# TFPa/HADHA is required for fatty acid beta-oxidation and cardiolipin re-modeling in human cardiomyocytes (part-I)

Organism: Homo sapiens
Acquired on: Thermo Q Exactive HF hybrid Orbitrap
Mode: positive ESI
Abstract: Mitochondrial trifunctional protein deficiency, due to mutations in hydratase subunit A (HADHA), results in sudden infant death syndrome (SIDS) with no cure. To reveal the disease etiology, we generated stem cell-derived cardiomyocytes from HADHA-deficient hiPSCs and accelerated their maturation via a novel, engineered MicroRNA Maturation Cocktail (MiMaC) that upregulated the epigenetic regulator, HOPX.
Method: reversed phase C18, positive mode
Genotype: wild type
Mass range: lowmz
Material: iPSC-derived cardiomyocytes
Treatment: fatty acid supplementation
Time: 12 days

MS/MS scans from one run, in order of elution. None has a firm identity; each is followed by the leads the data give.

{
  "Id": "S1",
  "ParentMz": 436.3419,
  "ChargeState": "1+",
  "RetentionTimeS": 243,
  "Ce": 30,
  "peaks": [[71.085, 19, "C5H11+"], [80.948, 4], [81.056, 3], [149.023, 100, "C8H5O3+"], [167.034, 21, "C8H7O4+"], [322.232, 4]]
}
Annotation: Likely formula C26H42O4 ([M+NH4]+, ion C26H46NO4+). Likely class: Benzene and substituted derivatives. Estimated probability 0.93.
Ranked candidates for C26H42O4 [M+NH4]+: Dinonyl phthalate, CCCCCCCCCOC(=O)c1ccccc1C(=O)OCCCCCCCCC, p=0.11; Octyl decyl phthalate, CCCCCCCCCCOC(=O)c1ccccc1C(=O)OCCCCCCCC, p=0.05; 1-O-heptyl 2-O-undecyl benzene-1,2-dicarboxylate, CCCCCCCCCCCOC(=O)c1ccccc1C(=O)OCCCCCCC, p=0.04; bis(2-ethylheptyl) benzene-1,2-dicarboxylate, CCCCCC(CC)COC(=O)c1ccccc1C(=O)OCC(CC)CCCCC, p=0.03; something else, p=0.77

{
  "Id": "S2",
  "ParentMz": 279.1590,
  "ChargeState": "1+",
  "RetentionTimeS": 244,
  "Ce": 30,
  "peaks": [[149.023, 100, "C8H5O3+"]]
}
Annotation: [M+H]+ of C16H22O4; a weak lead is Dibutyl phthalate, CCCCOC(=O)c1ccccc1C(=O)OCCCC or something close to it. Estimated probability 0.60.
Ranked candidates for C16H22O4 [M+H]+: Dibutyl phthalate, CCCCOC(=O)c1ccccc1C(=O)OCCCC, p=0.44; Diisobutyl phthalate, CC(C)COC(=O)c1ccccc1C(=O)OCC(C)C, p=0.07; Octyl hydrogen phthalate, CCCCCCCCOC(=O)c1ccccc1C(=O)O, p=0.06; something else, p=0.43

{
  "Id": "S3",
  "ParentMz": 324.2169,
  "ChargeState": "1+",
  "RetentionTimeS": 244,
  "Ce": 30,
  "peaks": [[80.948, 9], [149.023, 100, "C8H5O3+"], [152.839, 2], [161.096, 2], [185.209, 2], [205.087, 13], [217.908, 6]]
}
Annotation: Likely formula C18H26O4 ([M+NH4]+, ion C18H30NO4+). Likely class: Benzene and substituted derivatives. Estimated probability 0.98.
Ranked candidates for C18H26O4 [M+NH4]+: 1-O-butyl 2-O-hexyl benzene-1,2-dicarboxylate, CCCCCCOC(=O)c1ccccc1C(=O)OCCCC, p=0.12; something else, p=0.88

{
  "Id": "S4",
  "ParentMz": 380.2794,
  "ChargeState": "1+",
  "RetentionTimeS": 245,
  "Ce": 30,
  "peaks": [[80.948, 5], [85.101, 16, "C6H13+"], [102.128, 100, "C6H16N+"], [219.007, 3]]
}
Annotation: Tentative composition C22H38NO4+. Estimated probability 0.82.

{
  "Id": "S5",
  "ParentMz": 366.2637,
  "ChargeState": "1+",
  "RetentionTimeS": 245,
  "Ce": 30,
  "peaks": [[71.086, 7, "C5H11+"], [80.948, 5], [88.112, 100, "C5H14N+"], [217.814, 5]]
}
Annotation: Tentative composition C21H36NO4+. Estimated probability 0.74.

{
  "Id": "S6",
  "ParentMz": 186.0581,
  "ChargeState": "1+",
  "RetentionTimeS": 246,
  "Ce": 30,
  "peaks": [[93.057, 1, "C6H7N+•"], [106.065, 6, "C7H8N+"], [168.048, 2, "C8H10NOS+"], [186.058, 100, "C8H12NO2S+ (precursor)"]]
}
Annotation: Tentative composition C8H12NO2S+. This spectrum alone may not be enough to confirm it. Estimated probability 0.81.

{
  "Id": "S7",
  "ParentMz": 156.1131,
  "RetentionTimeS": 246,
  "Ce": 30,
  "peaks": [[84.081, 15, "C5H10N+"], [111.092, 100, "C6H11N2+"], [112.076, 7, "C6H10NO+"], [156.113, 18, "C7H14N3O+ (precursor)"]]
}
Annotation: Likely formula C7H13N3O ([M+H]+, ion C7H14N3O+). Likely class: Carboxylic acids and derivatives. Estimated probability 0.71.

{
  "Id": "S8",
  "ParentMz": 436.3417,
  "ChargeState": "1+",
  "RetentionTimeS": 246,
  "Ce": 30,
  "peaks": [[71.086, 9, "C5H11+"], [76.896, 4], [80.948, 7], [129.017, 4], [149.023, 100, "C8H5O3+"], [167.034, 23, "C8H7O4+"], [183.807, 4], [212.070, 8], [219.266, 6], [268.132, 22], [324.196, 39], [364.433, 5], [380.259, 52], [422.022, 6]]
}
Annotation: Likely formula C26H42O4 ([M+NH4]+, ion C26H46NO4+). Likely class: Benzene and substituted derivatives. This scan alone may not settle the call. Estimated probability 0.87.
Ranked candidates for C26H42O4 [M+NH4]+: Dinonyl phthalate, CCCCCCCCCOC(=O)c1ccccc1C(=O)OCCCCCCCCC, p=0.10; Octyl decyl phthalate, CCCCCCCCCCOC(=O)c1ccccc1C(=O)OCCCCCCCC, p=0.05; 1-O-heptyl 2-O-undecyl benzene-1,2-dicarboxylate, CCCCCCCCCCCOC(=O)c1ccccc1C(=O)OCCCCCCC, p=0.03; bis(2-ethylheptyl) benzene-1,2-dicarboxylate, CCCCCC(CC)COC(=O)c1ccccc1C(=O)OCC(CC)CCCCC, p=0.03; something else, p=0.79
